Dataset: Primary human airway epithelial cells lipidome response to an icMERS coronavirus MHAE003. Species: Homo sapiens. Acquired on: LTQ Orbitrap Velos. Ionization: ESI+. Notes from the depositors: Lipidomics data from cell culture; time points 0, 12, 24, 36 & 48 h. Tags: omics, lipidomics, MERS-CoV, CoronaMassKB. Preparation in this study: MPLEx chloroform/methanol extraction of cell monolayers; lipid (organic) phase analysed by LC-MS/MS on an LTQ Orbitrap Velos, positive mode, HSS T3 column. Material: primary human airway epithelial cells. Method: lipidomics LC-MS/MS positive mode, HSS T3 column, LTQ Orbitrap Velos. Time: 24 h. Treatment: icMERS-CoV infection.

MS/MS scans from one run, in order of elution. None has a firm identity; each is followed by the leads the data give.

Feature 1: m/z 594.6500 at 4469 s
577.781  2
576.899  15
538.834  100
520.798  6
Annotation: Ion formula probably C40H84NO+. A better scan would help confirm this.

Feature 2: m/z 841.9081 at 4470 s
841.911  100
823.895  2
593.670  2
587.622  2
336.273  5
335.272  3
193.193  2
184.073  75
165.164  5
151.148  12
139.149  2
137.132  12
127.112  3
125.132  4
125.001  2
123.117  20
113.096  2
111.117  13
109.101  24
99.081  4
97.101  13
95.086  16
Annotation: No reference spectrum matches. No confident formula. Fragments with one fitting formula: 165.164 C12H21+, 151.148 C11H19+, 137.132 C10H17+, 125.132 C9H17+, 123.117 C9H15+, 111.117 C8H15+, 109.101 C8H13+, 97.101 C7H13+, 95.086 C7H11+.

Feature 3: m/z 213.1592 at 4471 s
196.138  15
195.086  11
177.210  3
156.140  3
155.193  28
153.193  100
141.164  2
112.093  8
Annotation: Ion formula probably C11H21N2O2+. A better scan would help confirm this. Some main peaks are unassigned, so the spectrum may be mixed.

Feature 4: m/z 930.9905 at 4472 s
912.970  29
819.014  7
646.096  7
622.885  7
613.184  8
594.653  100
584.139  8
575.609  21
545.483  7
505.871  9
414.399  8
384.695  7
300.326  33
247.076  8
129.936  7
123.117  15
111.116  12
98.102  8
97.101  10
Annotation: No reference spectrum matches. No confident formula. Fragments with one fitting formula: 123.117 C9H15+, 111.116 C8H15+, 97.101 C7H13+.

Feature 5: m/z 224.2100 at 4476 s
207.185  10 (C13H23N2+)
206.152  4
206.117  4
182.154  35
181.170  10 (C11H21N2+)
167.154  45 (C10H19N2+)
167.117  4
165.138  4
164.143  100 (C11H18N+)
164.107  13
153.138  8 (C9H17N2+)
152.143  9 (C10H18N+)
141.138  6 (C8H17N2+)
138.128  9 (C9H16N+)
127.123  6 (C7H15N2+)
125.107  18 (C7H13N2+)
124.112  8 (C8H14N+)
122.096  4
112.112  8 (C7H14N+)
110.096  6 (C7H12N+)
100.112  6 (C6H14N+)
98.096  10 (C6H12N+)
Annotation: Likely formula C13H25N3 ([M+H]+, ion C13H26N3+). (p = 0.87).
Candidates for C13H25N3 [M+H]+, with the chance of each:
CC(C)C1N2CC3(C)CN1CC(C)(C2)C3N: 0.11
other: 0.89

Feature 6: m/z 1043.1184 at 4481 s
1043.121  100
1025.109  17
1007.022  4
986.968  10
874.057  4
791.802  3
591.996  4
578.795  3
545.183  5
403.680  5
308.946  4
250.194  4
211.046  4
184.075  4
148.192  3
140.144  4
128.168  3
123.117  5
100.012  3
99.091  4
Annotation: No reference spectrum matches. No confident formula. Mass differences fit H2O to 1025.109. Fragments with one fitting formula: 140.144 C9H18N+, 123.117 C9H15+, 99.091 C5H11N2+.

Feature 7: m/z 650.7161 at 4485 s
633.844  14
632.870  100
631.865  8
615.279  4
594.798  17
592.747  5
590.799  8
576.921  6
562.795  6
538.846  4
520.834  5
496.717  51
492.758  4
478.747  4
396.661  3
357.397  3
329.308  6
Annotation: Likely inorganic or metal-containing ion. (p = 0.65)

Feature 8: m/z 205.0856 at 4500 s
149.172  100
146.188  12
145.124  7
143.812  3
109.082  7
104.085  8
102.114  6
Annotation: Ion formula probably C12H13O3+. A better scan would help confirm this. Some main peaks are unassigned, so the spectrum may be mixed.

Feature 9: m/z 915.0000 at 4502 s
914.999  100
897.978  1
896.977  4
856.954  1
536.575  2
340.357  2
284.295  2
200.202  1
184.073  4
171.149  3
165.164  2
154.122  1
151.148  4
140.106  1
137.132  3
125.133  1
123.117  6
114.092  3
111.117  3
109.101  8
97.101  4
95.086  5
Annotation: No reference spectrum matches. No confident formula. Fragments with one fitting formula: 165.164 C12H21+, 151.148 C11H19+, 137.132 C10H17+, 125.133 C9H17+, 123.117 C9H15+, 114.092 C6H12NO+, 111.117 C8H15+, 109.101 C8H13+, 97.101 C7H13+, 95.086 C7H11+.

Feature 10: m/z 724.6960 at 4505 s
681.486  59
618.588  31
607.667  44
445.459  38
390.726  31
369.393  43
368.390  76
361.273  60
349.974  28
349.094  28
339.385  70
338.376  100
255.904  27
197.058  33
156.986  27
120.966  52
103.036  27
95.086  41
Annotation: Ion formula probably C49H90NO2+. A better scan would help confirm this.

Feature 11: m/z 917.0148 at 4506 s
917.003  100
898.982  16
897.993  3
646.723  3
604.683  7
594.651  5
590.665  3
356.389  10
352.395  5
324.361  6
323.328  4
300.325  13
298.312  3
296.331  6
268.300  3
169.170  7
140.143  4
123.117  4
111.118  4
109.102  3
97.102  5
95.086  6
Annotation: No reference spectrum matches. No confident formula. Fragments with one fitting formula: 169.170 C10H21N2+, 140.143 C9H18N+, 123.117 C9H15+, 111.118 C8H15+, 109.102 C8H13+, 97.102 C7H13+, 95.086 C7H11+.

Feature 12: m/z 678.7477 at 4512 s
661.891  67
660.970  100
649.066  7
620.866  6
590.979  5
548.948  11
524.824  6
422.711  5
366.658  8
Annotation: Likely inorganic or metal-containing ion. (p = 0.65)

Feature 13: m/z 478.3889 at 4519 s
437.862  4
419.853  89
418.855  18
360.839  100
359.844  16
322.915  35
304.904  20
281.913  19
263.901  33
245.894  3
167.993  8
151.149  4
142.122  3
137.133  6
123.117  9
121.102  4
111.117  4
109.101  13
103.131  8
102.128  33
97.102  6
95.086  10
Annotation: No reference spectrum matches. No confident formula. Fragments with one fitting formula: 137.133 C10H17+, 123.117 C9H15+, 109.101 C8H13+, 102.128 C6H16N+, 97.102 C7H13+, 95.086 C7H11+.

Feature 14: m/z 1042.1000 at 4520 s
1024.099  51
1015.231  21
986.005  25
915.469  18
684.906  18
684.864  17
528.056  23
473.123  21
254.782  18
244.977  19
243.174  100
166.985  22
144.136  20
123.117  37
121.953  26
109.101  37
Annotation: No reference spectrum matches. No confident formula. Fragments with one fitting formula: 123.117 C9H15+, 109.101 C8H13+.

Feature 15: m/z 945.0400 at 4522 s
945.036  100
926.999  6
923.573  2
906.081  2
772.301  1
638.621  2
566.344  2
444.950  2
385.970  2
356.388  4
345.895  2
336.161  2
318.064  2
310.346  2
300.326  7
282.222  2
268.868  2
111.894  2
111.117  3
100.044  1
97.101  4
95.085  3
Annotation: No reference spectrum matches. No confident formula. Fragments with one fitting formula: 111.117 C8H15+, 97.101 C7H13+, 95.085 C7H11+.

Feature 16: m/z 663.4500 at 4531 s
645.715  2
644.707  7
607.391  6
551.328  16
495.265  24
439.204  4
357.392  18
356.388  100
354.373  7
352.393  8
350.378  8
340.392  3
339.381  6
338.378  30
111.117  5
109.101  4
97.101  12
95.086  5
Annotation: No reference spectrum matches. No confident formula. Fragments with one fitting formula: 111.117 C8H15+, 97.101 C7H13+.

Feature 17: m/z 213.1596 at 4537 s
213.159  11 (C11H21N2O2+ (precursor))
171.150  2
156.138  6 (C9H18NO+)
155.154  3
154.123  6 (C9H16NO+)
153.139  100 (C9H17N2+)
139.123  2
138.128  18 (C9H16N+)
114.091  7 (C6H12NO+)
113.107  9 (C6H13N2+)
112.112  38 (C7H14N+)
111.092  3
100.112  10 (C6H14N+)
99.080  6 (C6H11O+)
98.097  85 (C6H12N+)
97.089  3
96.081  16 (C6H10N+)
95.086  4
Annotation: Likely formula C11H20N2O2 ([M+H]+, ion C11H21N2O2+). (p = 0.90)

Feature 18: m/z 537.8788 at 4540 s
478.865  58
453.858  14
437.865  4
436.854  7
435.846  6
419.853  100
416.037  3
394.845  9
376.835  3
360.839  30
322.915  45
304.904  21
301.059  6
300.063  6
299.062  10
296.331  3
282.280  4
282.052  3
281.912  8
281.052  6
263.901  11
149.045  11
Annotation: Likely inorganic or metal-containing ion. (p = 0.80)

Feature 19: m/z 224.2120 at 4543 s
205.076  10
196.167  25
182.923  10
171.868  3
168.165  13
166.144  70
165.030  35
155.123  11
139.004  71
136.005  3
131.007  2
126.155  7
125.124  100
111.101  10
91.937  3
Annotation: The ion is C13H26N3+. A better scan would help confirm this. Some main peaks are unassigned, so the spectrum may be mixed.

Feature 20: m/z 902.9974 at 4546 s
902.999  100 (C62H128NO+ (precursor))
885.989  1
884.988  13 (C62H126N+)
650.710  1
646.722  13 (C45H92N+)
632.705  1
618.689  2 (C43H88N+)
594.655  3 (C40H84NO+)
591.663  1
590.660  28 (C41H84N+)
576.644  2 (C40H82N+)
356.389  1
352.393  5 (C24H50N+)
350.379  1
338.377  1
296.331  3 (C20H42N+)
282.315  1
184.073  2
Annotation: Ion formula probably C62H128NO+. (p = 0.57).
Candidates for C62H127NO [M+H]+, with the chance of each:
CCCCCCCCCCCCCCCCCCCCCC[N+]([O-])(CCCCCCCCCCCCCCCCCC)CCCCCCCCCCCCCCCCCCCCCC (in silico): 0.17
other: 0.83

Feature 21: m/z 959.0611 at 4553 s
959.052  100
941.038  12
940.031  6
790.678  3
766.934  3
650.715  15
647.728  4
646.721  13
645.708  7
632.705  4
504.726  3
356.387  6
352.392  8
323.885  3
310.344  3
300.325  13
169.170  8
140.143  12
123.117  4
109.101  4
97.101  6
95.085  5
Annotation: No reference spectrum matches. No confident formula. Fragments with one fitting formula: 169.170 C10H21N2+, 140.143 C9H18N+, 123.117 C9H15+, 109.101 C8H13+, 97.101 C7H13+, 95.085 C7H11+.

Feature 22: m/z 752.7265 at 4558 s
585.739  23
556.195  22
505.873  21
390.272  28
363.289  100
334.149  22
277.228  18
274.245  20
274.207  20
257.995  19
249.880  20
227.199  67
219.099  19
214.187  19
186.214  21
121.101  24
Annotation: Ion formula probably C51H94NO2+.
